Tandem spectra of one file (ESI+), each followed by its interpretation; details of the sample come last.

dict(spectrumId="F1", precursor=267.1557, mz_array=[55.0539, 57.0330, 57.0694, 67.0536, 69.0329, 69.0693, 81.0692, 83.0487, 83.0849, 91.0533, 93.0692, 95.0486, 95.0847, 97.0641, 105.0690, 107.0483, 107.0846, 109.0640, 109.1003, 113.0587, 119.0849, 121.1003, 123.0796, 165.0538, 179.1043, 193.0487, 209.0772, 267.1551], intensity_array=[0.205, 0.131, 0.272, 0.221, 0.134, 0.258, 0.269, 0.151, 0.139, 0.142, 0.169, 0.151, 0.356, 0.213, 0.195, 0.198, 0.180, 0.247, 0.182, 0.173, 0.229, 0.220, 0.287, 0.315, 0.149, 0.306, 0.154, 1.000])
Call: Best ion formula, uncertain: C13H24NaO4+. This spectrum alone may not be enough to confirm it. RT 744 s.
Peak formulas, by exact mass: 55.0539 = C4H7+; 57.0330 = C3H5O+; 57.0694 = C4H9+; 67.0536 = C5H7+; 69.0329 = C4H5O+; 69.0693 = C5H9+; 81.0692 = C6H9+; 83.0487 = C5H7O+; 83.0849 = C6H11+; 91.0533 = C7H7+; 93.0692 = C7H9+; 95.0486 = C6H7O+; 95.0847 = C7H11+; 97.0641 = C6H9O+; 105.0690 = C8H9+; 107.0483 = C7H7O+; 107.0846 = C8H11+; 109.0640 = C7H9O+; 109.1003 = C8H13+; 113.0587 = C6H9O2+; 119.0849 = C9H11+; 121.1003 = C9H13+; 123.0796 = C8H11O+; 209.0772 = C9H14NaO4+; 267.1551 = C13H24NaO4+ (precursor)

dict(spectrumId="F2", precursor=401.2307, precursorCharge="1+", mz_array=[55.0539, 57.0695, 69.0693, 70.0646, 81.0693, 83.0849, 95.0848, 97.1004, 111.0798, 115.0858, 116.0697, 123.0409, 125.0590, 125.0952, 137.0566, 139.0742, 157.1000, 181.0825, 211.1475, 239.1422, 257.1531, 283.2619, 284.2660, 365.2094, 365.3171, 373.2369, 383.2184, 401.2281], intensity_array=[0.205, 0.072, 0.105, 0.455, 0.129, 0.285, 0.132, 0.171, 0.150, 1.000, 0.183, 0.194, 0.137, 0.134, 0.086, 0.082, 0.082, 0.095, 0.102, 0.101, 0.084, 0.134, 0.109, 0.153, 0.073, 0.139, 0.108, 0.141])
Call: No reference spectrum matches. No formula scored well. Losses from the precursor: H2O to 383.2184, 2 H2O to 365.2094. Small ions: 157.1000 C12H13+, 125.0952 C8H13O+, 125.0590 C7H9O2+, 116.0697 C5H10NO2+, 115.0858 C5H11N2O+, 111.0798 C7H11O+, 97.1004 C7H13+, 95.0848 C7H11+, 83.0849 C6H11+, 81.0693 C6H9+, 70.0646 C4H8N+, 69.0693 C5H9+, 57.0695 C4H9+, 55.0539 C4H7+. Often a marker: 70.0646 (proline immonium); isomers are possible. RT 745 s.

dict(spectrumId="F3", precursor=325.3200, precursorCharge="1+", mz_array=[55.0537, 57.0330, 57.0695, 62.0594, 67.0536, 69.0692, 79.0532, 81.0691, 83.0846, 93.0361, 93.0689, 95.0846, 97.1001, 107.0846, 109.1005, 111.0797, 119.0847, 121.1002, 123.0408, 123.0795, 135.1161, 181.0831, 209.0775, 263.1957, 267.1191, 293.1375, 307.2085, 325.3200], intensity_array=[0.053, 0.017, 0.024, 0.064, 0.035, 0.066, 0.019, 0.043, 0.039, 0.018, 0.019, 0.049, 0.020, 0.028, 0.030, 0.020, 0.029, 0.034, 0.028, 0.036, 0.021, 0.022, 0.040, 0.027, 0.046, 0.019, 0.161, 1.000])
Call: Best ion formula, uncertain: C20H41N2O+. This ion alone may not settle the call. RT 745 s.
Peak formulas, by exact mass: 55.0537 = C4H7+; 57.0330 = C3H5O+; 57.0695 = C4H9+; 62.0594 = C2H8NO+; 67.0536 = C5H7+; 69.0692 = C5H9+; 79.0532 = C6H7+; 81.0691 = C6H9+; 83.0846 = C6H11+; 93.0689 = C7H9+; 95.0846 = C7H11+; 97.1001 = C7H13+; 107.0846 = C8H11+; 109.1005 = C8H13+; 111.0797 = C7H11O+; 119.0847 = C9H11+; 121.1002 = C9H13+; 123.0795 = C8H11O+; 135.1161 = C10H15+; 325.3200 = C20H41N2O+ (precursor)

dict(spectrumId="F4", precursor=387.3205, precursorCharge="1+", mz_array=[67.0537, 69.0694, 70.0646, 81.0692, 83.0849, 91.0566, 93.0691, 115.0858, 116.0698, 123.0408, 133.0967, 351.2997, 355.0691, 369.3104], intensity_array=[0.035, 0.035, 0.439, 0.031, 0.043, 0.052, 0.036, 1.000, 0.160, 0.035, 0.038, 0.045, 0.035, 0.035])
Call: [M+H]+ of C21H42N2O4; a weak lead is 3-hydroxyhexadecanoyl ornithine, CCCCCCCCCCCCCC(O)CC(=O)NC(CCCN)C(=O)O or something close to it. Likely class: Carboxylic acids and derivatives. RT 746 s.
Possible structures for C21H42N2O4 [M+H]+ (probability): 3-hydroxyhexadecanoyl ornithine, CCCCCCCCCCCCCC(O)CC(=O)NC(CCCN)C(=O)O: 54%; none of these: 46%
Peak formulas, by exact mass: 70.0646 = C4H8N+; 83.0849 = C6H11+; 115.0858 = C5H11N2O+; 116.0698 = C5H10NO2+

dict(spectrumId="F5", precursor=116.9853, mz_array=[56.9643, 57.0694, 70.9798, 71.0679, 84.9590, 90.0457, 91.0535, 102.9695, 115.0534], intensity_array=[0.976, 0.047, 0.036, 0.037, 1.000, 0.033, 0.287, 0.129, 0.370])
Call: Reads as inorganic or metal-containing ion. RT 746 s.

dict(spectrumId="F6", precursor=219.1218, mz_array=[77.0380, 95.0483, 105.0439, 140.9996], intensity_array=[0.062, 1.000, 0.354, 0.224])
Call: Best ion formula, uncertain: C10H19O5+. This ion alone may not settle the call. RT 746 s.
Peak formulas, by exact mass: 77.0380 = C6H5+; 95.0483 = C6H7O+

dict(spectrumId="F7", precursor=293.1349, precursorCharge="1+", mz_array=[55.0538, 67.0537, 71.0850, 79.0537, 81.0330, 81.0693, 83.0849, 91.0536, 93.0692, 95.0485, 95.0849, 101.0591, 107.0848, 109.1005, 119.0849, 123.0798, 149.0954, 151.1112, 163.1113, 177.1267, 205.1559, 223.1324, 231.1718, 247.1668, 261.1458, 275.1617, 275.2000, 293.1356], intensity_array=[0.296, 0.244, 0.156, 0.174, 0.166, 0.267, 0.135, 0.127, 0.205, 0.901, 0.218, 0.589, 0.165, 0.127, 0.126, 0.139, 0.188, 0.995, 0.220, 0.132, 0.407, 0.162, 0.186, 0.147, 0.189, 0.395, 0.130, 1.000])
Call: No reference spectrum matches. No formula scored well. Small ions: 151.1112 C10H15O+, 149.0954 C10H13O+, 123.0798 C8H11O+, 119.0849 C9H11+, 109.1005 C8H13+, 107.0848 C8H11+, 101.0591 C5H9O2+, 95.0849 C7H11+, 95.0485 C6H7O+, 93.0692 C7H9+, 91.0536 C7H7+, 83.0849 C6H11+, 81.0693 C6H9+, 81.0330 C5H5O+, 79.0537 C6H7+, 71.0850 C5H11+, 67.0537 C5H7+, 55.0538 C4H7+. RT 746 s.

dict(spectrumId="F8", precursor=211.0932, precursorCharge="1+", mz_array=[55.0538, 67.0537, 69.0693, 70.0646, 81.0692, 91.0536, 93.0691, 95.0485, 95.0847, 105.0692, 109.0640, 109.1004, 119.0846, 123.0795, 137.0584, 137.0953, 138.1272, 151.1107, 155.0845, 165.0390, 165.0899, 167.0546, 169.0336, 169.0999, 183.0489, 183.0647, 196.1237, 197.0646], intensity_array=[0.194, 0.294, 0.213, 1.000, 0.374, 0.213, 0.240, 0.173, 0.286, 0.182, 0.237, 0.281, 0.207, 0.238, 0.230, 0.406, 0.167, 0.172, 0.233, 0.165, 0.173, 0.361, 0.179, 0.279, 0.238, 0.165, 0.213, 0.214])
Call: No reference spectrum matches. No formula scored well. Small ions: 109.1004 C8H13+, 95.0847 C7H11+, 81.0692 C6H9+, 70.0646 C4H8N+, 69.0693 C5H9+, 67.0537 C5H7+, 55.0538 C4H7+. Often a marker: 70.0646 (proline immonium); isomers are possible. RT 746 s.

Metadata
Acquired on: Orbitrap Fusion Lumos
Method: C18 HSS T3, positive mode
Run type: blank
Project: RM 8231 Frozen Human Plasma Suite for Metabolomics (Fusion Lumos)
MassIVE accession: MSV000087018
